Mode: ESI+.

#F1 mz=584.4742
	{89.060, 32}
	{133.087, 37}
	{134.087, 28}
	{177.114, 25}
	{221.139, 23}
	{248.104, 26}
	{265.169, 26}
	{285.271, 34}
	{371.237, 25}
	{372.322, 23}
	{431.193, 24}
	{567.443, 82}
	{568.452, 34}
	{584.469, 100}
Best ion formula, uncertain: C30H66NO9+. tR 7.6 min.

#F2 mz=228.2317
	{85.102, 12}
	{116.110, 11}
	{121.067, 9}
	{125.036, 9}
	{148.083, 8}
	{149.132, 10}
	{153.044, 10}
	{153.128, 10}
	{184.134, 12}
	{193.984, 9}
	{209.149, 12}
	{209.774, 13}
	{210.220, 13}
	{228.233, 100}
Best ion formula, uncertain: C14H30NO+. This scan alone may not settle the call. tR 7.6 min.

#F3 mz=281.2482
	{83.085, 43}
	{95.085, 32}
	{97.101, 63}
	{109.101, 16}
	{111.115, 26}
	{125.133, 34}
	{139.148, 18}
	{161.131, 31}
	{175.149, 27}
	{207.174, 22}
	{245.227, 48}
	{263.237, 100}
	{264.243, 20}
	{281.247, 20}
A weak lead: FA 18:2, C18H32O2, [M+H]+. tR 7.6 min.
Peaks:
83.085: C6H11+
95.085: C7H11+
97.101: C7H13+
109.101: C8H13+
125.133: C9H17+
139.148: C10H19+
207.174: C14H23O+
245.227: C18H29+
263.237: C18H31O+
281.247: C18H33O2+ (precursor)

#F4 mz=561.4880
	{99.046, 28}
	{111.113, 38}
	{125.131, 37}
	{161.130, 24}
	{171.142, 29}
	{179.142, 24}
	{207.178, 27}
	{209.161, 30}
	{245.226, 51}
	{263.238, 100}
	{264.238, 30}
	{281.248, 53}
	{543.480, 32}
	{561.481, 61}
The ion at 281.248 would be the monomer if this is a proton-bound dimer. Small ions: 125.131 C9H17+. tR 7.6 min.

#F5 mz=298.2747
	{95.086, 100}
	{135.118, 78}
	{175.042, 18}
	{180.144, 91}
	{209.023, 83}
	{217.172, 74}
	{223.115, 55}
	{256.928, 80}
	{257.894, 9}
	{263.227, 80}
The ion is C18H36NO2+. Much of the strong signal is not assigned to this ion. tR 7.6 min.

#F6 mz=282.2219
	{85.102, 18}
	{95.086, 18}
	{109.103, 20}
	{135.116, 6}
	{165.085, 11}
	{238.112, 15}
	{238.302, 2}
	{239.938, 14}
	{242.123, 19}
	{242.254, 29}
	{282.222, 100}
Small ions: 95.086 C7H11+, 85.102 C6H13+. tR 7.8 min.

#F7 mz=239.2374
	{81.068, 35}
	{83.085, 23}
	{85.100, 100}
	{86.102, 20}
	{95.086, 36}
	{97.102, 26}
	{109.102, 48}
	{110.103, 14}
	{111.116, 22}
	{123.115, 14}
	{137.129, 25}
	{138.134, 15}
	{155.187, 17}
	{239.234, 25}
Best ion formula, uncertain: C16H31O+. tR 7.9 min.
Peaks:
81.068: C6H9+
83.085: C6H11+
85.100: C6H13+
95.086: C7H11+
97.102: C7H13+
109.102: C8H13+
111.116: C8H15+
Chance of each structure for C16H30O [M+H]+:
Hexadec-8-en-2-one, CCCCCCCC=CCCCCCC(C)=O: 0.06
Hexadec-10-en-2-one, CCCCCC=CCCCCCCCC(C)=O: 0.06
hexadec-7-en-2-one, CCCCCCCCC=CCCCCC(C)=O: 0.04
something else: 0.84

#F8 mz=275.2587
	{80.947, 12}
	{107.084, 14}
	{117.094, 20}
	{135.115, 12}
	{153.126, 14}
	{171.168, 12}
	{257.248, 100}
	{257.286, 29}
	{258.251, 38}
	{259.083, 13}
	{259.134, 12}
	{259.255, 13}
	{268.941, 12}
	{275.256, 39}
Best ion formula, uncertain: C16H35O3+. This ion alone may not settle the call. Much of the strong signal is not assigned to this ion. tR 7.9 min.

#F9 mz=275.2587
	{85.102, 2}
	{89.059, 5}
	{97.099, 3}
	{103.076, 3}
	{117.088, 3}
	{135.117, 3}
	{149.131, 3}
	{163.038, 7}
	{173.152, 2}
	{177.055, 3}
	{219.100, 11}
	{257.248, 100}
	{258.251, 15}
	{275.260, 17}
Best ion formula, uncertain: C16H35O3+. May be an in-source fragment. tR 7.9 min.
Peaks:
257.248: C16H33O2+
275.260: C16H35O3+ (precursor)

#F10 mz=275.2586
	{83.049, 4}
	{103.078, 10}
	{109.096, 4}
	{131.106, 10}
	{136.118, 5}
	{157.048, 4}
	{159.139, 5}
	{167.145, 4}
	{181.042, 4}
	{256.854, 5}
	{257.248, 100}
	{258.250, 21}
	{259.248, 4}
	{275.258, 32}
Best ion formula, uncertain: C16H35O3+. tR 7.9 min.
Peaks:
83.049: C5H7O+
131.106: C7H15O2+
257.248: C16H33O2+
275.258: C16H35O3+ (precursor)

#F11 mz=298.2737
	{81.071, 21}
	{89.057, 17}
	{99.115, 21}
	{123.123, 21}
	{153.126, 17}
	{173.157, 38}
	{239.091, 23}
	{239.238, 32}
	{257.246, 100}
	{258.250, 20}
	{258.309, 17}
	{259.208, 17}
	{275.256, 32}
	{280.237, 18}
Best ion formula, uncertain: C18H36NO2+. Much of the strong signal is not assigned to this ion. tR 8.0 min.

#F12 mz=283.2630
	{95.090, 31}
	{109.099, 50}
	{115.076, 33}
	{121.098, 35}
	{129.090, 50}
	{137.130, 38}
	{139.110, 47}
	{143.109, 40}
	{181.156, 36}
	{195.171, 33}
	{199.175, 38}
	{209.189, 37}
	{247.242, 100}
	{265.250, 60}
The ion is C18H35O2+. Much of the strong signal is not assigned to this ion. tR 8.0 min.

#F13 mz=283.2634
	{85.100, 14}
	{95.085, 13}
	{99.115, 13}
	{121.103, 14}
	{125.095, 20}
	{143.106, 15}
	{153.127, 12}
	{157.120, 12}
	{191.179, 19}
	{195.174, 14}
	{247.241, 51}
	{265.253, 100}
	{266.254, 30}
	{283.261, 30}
Likely formula C18H34O2 ([M+H]+, ion C18H35O2+). Likely class: Fatty Acyls. tR 8.0 min.
Peaks:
85.100: C6H13+
95.085: C7H11+
125.095: C8H13O+
143.106: C8H15O2+
153.127: C10H17O+
195.174: C13H23O+
247.241: C18H31+
265.253: C18H33O+
283.261: C18H35O2+ (precursor)

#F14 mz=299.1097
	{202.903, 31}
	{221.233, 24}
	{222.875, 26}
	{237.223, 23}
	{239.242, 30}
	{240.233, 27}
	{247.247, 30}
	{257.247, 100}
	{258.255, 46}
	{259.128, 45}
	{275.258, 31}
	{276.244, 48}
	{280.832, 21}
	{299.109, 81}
Best ion formula, uncertain: C12H20NaO7+. This ion alone may not settle the call. Much of the strong signal is not assigned to this ion. tR 8.0 min.

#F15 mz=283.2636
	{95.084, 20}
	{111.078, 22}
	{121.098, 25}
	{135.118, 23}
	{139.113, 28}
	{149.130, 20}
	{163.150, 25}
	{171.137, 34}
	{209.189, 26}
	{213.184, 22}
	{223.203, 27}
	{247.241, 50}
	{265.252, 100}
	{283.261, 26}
The ion is C18H35O2+. Much of the strong signal is not assigned to this ion. tR 8.1 min.

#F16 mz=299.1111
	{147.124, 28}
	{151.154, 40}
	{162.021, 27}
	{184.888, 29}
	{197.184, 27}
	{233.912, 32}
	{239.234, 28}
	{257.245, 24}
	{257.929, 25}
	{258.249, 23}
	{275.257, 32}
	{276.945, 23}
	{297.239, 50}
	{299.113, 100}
Best ion formula, uncertain: C12H20NaO7+. This ion alone may not settle the call. Much of the strong signal is not assigned to this ion. tR 8.1 min.

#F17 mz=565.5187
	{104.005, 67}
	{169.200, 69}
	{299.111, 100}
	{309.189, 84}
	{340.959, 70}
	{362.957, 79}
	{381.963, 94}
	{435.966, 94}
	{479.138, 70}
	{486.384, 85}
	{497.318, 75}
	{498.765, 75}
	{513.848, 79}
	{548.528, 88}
The ion is C36H69O4+. This scan alone may not settle the call. Much of the strong signal is not assigned to this ion. tR 8.1 min.

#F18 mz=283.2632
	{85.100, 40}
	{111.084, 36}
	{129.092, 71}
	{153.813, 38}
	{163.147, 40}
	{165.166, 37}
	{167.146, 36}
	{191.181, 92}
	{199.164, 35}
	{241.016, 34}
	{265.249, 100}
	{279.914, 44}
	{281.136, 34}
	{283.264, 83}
The ion is C18H35O2+. Much of the strong signal is not assigned to this ion. tR 8.1 min.

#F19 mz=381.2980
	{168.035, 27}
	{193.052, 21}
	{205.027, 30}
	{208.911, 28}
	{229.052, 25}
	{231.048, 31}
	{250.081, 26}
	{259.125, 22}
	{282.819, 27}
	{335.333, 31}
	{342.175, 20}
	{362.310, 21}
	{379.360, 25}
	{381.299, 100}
The ion is C21H42NaO4+. This ion alone may not settle the call. Much of the strong signal is not assigned to this ion. tR 8.1 min.

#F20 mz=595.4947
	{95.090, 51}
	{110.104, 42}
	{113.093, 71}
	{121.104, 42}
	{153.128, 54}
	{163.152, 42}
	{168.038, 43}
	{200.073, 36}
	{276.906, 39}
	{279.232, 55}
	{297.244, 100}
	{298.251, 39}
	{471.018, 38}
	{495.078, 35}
Best ion formula, uncertain: C36H67O6+. Much of the strong signal is not assigned to this ion. tR 8.2 min.

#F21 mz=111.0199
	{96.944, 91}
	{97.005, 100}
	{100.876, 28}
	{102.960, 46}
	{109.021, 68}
Best ion formula, uncertain: C2H8O3P+. This scan alone may not settle the call. tR 8.2 min.

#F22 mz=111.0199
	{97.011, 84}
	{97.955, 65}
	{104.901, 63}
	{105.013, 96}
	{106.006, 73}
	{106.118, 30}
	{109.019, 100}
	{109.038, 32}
Best ion formula, uncertain: C2H8O3P+. This scan alone may not settle the call. Much of the strong signal is not assigned to this ion. tR 8.2 min.

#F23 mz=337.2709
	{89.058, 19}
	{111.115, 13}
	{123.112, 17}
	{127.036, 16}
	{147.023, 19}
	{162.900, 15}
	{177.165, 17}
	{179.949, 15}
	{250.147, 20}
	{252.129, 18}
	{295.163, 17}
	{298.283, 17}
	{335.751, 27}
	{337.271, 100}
The ion is C19H38NaO3+. This ion alone may not settle the call. tR 8.2 min.

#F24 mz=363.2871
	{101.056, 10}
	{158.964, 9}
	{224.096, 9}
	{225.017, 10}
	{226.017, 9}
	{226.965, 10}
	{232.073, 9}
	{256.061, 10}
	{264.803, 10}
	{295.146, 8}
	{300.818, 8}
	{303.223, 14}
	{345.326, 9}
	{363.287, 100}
The ion is C21H40NaO3+. This ion alone may not settle the call. tR 8.4 min.

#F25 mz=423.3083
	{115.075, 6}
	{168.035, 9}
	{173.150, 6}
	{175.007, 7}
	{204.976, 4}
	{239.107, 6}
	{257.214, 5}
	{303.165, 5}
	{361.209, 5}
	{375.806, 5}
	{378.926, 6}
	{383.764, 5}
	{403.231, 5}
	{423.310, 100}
Best ion formula, uncertain: C23H44NaO5+. This ion alone may not settle the call. tR 8.4 min.

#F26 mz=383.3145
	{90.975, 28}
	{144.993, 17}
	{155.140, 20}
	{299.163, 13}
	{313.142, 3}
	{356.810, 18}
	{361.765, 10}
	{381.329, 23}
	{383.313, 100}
Best ion formula, uncertain: C23H43O4+. May be an in-source fragment. tR 8.4 min.

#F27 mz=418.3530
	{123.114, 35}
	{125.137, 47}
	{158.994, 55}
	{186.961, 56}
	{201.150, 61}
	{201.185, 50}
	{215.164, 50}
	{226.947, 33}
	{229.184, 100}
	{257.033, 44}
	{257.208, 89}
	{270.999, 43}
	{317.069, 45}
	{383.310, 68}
Best ion formula, uncertain: C23H48NO5+. Much of the strong signal is not assigned to this ion. tR 8.4 min.

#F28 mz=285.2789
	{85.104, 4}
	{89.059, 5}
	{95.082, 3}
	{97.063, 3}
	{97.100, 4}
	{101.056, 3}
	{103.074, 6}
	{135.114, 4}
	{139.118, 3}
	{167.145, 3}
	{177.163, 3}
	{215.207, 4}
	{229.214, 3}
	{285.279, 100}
The ion is C18H37O2+. tR 8.5 min.

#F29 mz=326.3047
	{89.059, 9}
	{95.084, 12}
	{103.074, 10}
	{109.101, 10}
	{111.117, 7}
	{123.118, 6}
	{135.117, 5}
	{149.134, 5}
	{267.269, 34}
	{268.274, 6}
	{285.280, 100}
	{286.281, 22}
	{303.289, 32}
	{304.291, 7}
The ion is C20H40NO2+. This scan alone may not settle the call. tR 8.5 min.
Peaks:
95.084: C7H11+
103.074: C5H11O2+
109.101: C8H13+
111.117: C8H15+
123.118: C9H15+
135.117: C10H15+
149.134: C11H17+
267.269: C18H35O+
285.280: C18H37O2+
Chance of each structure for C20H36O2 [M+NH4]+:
Sclareol, C=CC(C)(O)CCC1C(C)(O)CCC2C(C)(C)CCCC21C: 0.26
something else: 0.74

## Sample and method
Study organism: Homo sapiens
Acquired on: maXis
Material: personal beauty product
Method: UPLC-Q-TOF maXis positive mode
Dataset: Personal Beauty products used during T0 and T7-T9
